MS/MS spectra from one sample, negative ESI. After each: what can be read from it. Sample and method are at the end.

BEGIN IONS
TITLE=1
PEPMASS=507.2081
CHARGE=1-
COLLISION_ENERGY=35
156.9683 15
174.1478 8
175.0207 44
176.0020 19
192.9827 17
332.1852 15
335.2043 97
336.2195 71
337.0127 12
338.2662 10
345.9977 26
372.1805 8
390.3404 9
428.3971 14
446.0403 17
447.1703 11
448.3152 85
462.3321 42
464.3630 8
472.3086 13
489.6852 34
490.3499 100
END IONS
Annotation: Tentative composition C22H35O13-. A better scan would help confirm this. Much of the strong signal is not assigned to this ion. Retention 39.4 min.

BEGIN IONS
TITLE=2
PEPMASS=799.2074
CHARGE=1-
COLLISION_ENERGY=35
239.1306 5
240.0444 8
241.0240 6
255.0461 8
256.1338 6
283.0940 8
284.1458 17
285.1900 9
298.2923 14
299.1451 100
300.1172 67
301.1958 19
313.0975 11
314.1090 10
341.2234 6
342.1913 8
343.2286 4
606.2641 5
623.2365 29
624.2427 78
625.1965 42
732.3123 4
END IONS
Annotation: Tentative composition C38H39O19-. A better scan would help confirm this. Retention 39.2 min.

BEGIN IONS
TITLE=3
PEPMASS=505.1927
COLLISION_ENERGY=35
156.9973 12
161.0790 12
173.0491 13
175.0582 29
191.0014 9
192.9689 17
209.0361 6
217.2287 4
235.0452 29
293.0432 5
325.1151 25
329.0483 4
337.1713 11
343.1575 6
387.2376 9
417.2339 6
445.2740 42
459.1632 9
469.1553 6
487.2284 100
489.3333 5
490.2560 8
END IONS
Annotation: Tentative composition C22H33O13-. A better scan would help confirm this. Much of the strong signal is not assigned to this ion. Retention 39.4 min.

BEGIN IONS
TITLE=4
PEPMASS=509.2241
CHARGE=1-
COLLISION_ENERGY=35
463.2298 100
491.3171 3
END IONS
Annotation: Tentative composition C22H37O13-. A better scan would help confirm this. Much of the strong signal is not assigned to this ion. Retention 39.2 min.

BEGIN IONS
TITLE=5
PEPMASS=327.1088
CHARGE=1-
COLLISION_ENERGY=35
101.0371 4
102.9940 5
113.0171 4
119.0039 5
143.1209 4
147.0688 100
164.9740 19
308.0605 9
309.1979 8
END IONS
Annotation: Tentative composition C15H19O8-. A better scan would help confirm this. Much of the strong signal is not assigned to this ion. Retention 39.2 min.

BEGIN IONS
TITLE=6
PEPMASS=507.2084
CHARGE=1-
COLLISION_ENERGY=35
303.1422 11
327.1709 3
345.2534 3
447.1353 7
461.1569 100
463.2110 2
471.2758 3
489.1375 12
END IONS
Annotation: Tentative composition C22H35O13-. A better scan would help confirm this. Much of the strong signal is not assigned to this ion. Retention 39.1 min.

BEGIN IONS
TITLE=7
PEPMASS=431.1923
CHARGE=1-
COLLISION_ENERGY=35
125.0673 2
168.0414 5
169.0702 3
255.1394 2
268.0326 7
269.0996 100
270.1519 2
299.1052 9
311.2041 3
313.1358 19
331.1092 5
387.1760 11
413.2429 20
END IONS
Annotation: Tentative composition C20H31O10-. A better scan would help confirm this. Much of the strong signal is not assigned to this ion. Retention 39.1 min.

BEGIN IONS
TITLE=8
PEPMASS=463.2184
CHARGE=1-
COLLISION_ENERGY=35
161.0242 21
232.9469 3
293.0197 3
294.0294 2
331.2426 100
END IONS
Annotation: Tentative composition C21H35O11-. This ion alone may not settle the call. Much of the strong signal is not assigned to this ion. Retention 39.2 min.

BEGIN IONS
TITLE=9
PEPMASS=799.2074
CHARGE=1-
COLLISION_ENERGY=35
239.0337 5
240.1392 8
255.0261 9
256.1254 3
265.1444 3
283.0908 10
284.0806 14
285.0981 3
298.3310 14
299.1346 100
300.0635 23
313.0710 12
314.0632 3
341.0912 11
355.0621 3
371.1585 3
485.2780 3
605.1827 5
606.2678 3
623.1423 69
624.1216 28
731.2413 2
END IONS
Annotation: Tentatively isoscoparin 2''-[6-(E)-feruloylglucoside], COc1cc(C=CC(=O)OCC2OC(OC3C(c4c(O)cc5oc(-c6ccc(O)c(OC)c6)cc(=O)c5c4O)OC(CO)C(O)C3O)C(O)C(O)C2O)ccc1O or a related isomer (C38H40O19, [M-H]-). A better scan would help confirm this. Retention 39.1 min.
Assigned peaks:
- 299.1346 C11H23O9-
- 300.0635 C16H12O6-•
- 313.0710 C17H13O6-
- 605.1827 C36H29O9-
- 623.1423 C31H27O14-
Ranked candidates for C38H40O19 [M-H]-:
- isoscoparin 2''-[6-(E)-feruloylglucoside], COc1cc(C=CC(=O)OCC2OC(OC3C(c4c(O)cc5oc(-c6ccc(O)c(OC)c6)cc(=O)c5c4O)OC(CO)C(O)C3O)C(O)C(O)C2O)ccc1O, p=9%
- COc1cc(C=CC(=O)OCC2OC(Oc3c(-c4ccc(O)c(OC)c4)oc4cc(O)cc(O)c4c3=O)C(OC3OC(C)C(O)C(O)C3O)C(O)C2O)ccc1O, p=8%
- CCC1OC(Oc2c(-c3ccc(O)c(O)c3)oc3cc(O)cc(O)c3c2=O)C(OC2OC(COC(=O)C=Cc3ccc(O)c(OC)c3)C(O)C(O)C2O)C(O)C1O, p=6%
- COc1cc(C=CC(=O)OCC2OC(OC3C(Oc4c(-c5ccc(O)c(O)c5)oc5cc(C)cc(O)c5c4=O)OC(CO)C(O)C3O)C(O)C(O)C2O)ccc1O, p=4%
- Isorhamnetin 3-(3'''-ferulylrobinobioside), COc1cc(C=CC(=O)OC2C(O)C(C)OC(OCC3OC(Oc4c(-c5ccc(O)c(OC)c5)oc5cc(O)cc(O)c5c4=O)C(O)C(O)C3O)C2O)ccc1O, p=3%
- not listed, p=70%

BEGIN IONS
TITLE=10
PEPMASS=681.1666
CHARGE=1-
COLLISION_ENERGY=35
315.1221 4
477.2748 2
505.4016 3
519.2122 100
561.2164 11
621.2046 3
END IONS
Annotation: Tentative composition C30H33O18-. A better scan would help confirm this. Much of the strong signal is not assigned to this ion. Retention 39.4 min.

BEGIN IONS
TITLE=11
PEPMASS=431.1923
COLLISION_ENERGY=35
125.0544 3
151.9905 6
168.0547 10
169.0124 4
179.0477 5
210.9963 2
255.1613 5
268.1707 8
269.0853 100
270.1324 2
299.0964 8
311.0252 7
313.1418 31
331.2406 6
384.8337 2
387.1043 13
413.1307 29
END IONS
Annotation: Tentative composition C20H31O10-. A better scan would help confirm this. Retention 39.1 min.

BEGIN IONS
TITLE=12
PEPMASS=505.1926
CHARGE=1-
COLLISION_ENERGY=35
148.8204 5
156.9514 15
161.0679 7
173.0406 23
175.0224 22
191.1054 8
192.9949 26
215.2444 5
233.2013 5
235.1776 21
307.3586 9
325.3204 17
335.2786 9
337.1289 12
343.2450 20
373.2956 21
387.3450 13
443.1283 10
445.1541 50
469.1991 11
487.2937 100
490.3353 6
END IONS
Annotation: Tentative composition C22H33O13-. A better scan would help confirm this. Much of the strong signal is not assigned to this ion. Retention 39.3 min.

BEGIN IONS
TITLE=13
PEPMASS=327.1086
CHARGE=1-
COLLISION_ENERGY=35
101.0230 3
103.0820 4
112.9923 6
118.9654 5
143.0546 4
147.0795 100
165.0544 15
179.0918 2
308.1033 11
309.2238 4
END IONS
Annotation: Tentative composition C15H19O8-. A better scan would help confirm this. Much of the strong signal is not assigned to this ion. Retention 39.3 min.

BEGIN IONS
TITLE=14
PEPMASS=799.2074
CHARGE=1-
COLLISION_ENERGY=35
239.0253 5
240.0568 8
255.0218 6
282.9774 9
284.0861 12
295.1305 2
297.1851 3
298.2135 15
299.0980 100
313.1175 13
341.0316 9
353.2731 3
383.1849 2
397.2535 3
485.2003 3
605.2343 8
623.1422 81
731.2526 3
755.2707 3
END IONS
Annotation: Tentatively isoscoparin 2''-[6-(E)-feruloylglucoside], COc1cc(C=CC(=O)OCC2OC(OC3C(c4c(O)cc5oc(-c6ccc(O)c(OC)c6)cc(=O)c5c4O)OC(CO)C(O)C3O)C(O)C(O)C2O)ccc1O or a related isomer (C38H40O19, [M-H]-). A better scan would help confirm this. Retention 39.1 min.
Assigned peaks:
- 299.0980 C10H19O10-
- 341.0316 C17H9O8-
- 623.1422 C31H27O14-
Ranked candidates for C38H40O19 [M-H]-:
- isoscoparin 2''-[6-(E)-feruloylglucoside], COc1cc(C=CC(=O)OCC2OC(OC3C(c4c(O)cc5oc(-c6ccc(O)c(OC)c6)cc(=O)c5c4O)OC(CO)C(O)C3O)C(O)C(O)C2O)ccc1O, p=9%
- COc1cc(C=CC(=O)OCC2OC(Oc3c(-c4ccc(O)c(OC)c4)oc4cc(O)cc(O)c4c3=O)C(OC3OC(C)C(O)C(O)C3O)C(O)C2O)ccc1O, p=8%
- CCC1OC(Oc2c(-c3ccc(O)c(O)c3)oc3cc(O)cc(O)c3c2=O)C(OC2OC(COC(=O)C=Cc3ccc(O)c(OC)c3)C(O)C(O)C2O)C(O)C1O, p=6%
- COc1cc(C=CC(=O)OCC2OC(OC3C(Oc4c(-c5ccc(O)c(O)c5)oc5cc(C)cc(O)c5c4=O)OC(CO)C(O)C3O)C(O)C(O)C2O)ccc1O, p=4%
- Isorhamnetin 3-(3'''-ferulylrobinobioside), COc1cc(C=CC(=O)OC2C(O)C(C)OC(OCC3OC(Oc4c(-c5ccc(O)c(OC)c5)oc5cc(O)cc(O)c5c4=O)C(O)C(O)C3O)C2O)ccc1O, p=3%
- not listed, p=70%

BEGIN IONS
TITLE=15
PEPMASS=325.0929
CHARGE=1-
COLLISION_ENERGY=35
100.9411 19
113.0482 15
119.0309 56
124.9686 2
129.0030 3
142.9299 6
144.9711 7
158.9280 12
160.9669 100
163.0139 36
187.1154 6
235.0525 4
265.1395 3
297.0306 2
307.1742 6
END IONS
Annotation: Tentative composition C15H17O8-. A better scan would help confirm this. Much of the strong signal is not assigned to this ion. Retention 39.0 min.

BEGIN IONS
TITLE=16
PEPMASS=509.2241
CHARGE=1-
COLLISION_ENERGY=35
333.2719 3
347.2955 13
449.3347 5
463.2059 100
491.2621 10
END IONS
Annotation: Tentative composition C22H37O13-. A better scan would help confirm this. Much of the strong signal is not assigned to this ion. Retention 39.1 min.

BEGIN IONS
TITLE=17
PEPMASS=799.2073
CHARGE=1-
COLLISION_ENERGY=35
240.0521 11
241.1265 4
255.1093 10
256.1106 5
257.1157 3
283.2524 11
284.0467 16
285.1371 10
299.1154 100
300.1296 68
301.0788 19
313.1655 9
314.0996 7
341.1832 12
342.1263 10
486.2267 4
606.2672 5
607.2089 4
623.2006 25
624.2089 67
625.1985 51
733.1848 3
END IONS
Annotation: Tentative composition C38H39O19-. A better scan would help confirm this. Retention 39.2 min.

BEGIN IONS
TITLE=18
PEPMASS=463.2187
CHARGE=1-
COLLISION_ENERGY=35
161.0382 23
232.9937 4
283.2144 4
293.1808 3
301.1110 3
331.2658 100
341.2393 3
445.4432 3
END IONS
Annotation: Tentative composition C21H35O11-. This ion alone may not settle the call. Much of the strong signal is not assigned to this ion. Retention 39.3 min.

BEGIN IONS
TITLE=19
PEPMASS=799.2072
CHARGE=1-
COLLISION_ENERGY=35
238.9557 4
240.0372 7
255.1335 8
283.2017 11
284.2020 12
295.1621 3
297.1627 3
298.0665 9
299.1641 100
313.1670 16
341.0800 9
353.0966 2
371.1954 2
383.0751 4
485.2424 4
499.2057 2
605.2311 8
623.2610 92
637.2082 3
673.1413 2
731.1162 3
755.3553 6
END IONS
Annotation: Tentatively isoscoparin 2''-[6-(E)-feruloylglucoside], COc1cc(C=CC(=O)OCC2OC(OC3C(c4c(O)cc5oc(-c6ccc(O)c(OC)c6)cc(=O)c5c4O)OC(CO)C(O)C3O)C(O)C(O)C2O)ccc1O or a related isomer (C38H40O19, [M-H]-). A better scan would help confirm this. Retention 39.0 min.
Assigned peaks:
- 299.1641 C19H23O3-
- 313.1670 C16H25O6-
Ranked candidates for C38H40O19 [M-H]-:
- isoscoparin 2''-[6-(E)-feruloylglucoside], COc1cc(C=CC(=O)OCC2OC(OC3C(c4c(O)cc5oc(-c6ccc(O)c(OC)c6)cc(=O)c5c4O)OC(CO)C(O)C3O)C(O)C(O)C2O)ccc1O, p=9%
- COc1cc(C=CC(=O)OCC2OC(Oc3c(-c4ccc(O)c(OC)c4)oc4cc(O)cc(O)c4c3=O)C(OC3OC(C)C(O)C(O)C3O)C(O)C2O)ccc1O, p=8%
- CCC1OC(Oc2c(-c3ccc(O)c(O)c3)oc3cc(O)cc(O)c3c2=O)C(OC2OC(COC(=O)C=Cc3ccc(O)c(OC)c3)C(O)C(O)C2O)C(O)C1O, p=6%
- COc1cc(C=CC(=O)OCC2OC(OC3C(Oc4c(-c5ccc(O)c(O)c5)oc5cc(C)cc(O)c5c4=O)OC(CO)C(O)C3O)C(O)C(O)C2O)ccc1O, p=4%
- Isorhamnetin 3-(3'''-ferulylrobinobioside), COc1cc(C=CC(=O)OC2C(O)C(C)OC(OCC3OC(Oc4c(-c5ccc(O)c(OC)c5)oc5cc(O)cc(O)c5c4=O)C(O)C(O)C3O)C2O)ccc1O, p=3%
- not listed, p=70%

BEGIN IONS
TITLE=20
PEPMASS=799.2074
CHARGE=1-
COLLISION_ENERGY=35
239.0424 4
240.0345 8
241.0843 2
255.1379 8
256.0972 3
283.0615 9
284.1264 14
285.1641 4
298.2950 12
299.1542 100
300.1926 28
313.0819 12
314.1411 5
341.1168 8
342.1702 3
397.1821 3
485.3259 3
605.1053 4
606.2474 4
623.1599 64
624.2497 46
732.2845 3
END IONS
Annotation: Tentative composition C38H39O19-. A better scan would help confirm this. Much of the strong signal is not assigned to this ion. Retention 39.1 min.

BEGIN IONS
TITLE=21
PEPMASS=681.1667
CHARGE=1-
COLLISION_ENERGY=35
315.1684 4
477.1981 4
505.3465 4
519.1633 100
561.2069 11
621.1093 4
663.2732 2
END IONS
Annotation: Tentative composition C30H33O18-. A better scan would help confirm this. Retention 39.4 min.

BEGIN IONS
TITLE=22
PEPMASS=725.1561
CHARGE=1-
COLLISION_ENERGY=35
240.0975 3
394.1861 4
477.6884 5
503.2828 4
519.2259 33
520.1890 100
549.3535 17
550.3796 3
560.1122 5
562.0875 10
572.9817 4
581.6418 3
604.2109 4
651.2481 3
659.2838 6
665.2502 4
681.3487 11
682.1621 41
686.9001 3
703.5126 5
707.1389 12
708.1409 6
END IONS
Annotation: Tentative composition C31H33O20-. A better scan would help confirm this. Much of the strong signal is not assigned to this ion. Retention 39.3 min.

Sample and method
Listed for the study as a whole: Petroselinum crispum, blank sample
Instrument: LTQ-FT (Thermo Fisher Scientific)
Run details: cultivar: Paramount; treatment: greenhouse grown, 15N labeled; tissue: shoot; organism: Petroselinum crispum
Study: LC-MS analysis of parsley
